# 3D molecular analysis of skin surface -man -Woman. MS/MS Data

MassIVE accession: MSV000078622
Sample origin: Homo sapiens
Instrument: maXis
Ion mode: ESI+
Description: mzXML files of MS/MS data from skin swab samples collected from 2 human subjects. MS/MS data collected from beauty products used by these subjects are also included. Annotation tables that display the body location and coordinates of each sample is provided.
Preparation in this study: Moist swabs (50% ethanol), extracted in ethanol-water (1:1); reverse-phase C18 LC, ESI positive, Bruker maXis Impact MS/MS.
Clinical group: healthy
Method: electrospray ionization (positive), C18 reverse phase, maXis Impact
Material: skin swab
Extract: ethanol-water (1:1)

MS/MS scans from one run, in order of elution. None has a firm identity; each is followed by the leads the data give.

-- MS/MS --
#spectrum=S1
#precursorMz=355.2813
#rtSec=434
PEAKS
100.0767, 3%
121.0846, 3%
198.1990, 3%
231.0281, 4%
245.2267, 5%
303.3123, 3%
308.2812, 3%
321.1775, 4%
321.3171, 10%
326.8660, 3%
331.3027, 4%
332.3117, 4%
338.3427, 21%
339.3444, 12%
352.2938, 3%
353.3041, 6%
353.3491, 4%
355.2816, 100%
Best ion formula, uncertain: C21H39O4+. This scan alone may not settle the call.

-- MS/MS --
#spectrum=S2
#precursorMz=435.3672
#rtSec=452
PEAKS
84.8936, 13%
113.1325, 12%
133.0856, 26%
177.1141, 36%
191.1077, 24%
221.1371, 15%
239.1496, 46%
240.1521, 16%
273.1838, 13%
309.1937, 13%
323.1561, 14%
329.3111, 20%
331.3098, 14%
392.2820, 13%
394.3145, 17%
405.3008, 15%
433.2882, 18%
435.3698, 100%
Best ion formula, uncertain: C24H51O6+. Much of the strong signal is not assigned to this ion.

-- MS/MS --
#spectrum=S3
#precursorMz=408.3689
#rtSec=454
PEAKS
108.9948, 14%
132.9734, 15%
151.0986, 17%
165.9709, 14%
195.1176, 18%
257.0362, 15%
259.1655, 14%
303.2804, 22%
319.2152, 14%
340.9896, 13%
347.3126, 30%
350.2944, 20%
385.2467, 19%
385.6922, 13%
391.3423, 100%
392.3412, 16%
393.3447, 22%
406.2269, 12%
Best ion formula, uncertain: C22H50NO5+. This ion alone may not settle the call.
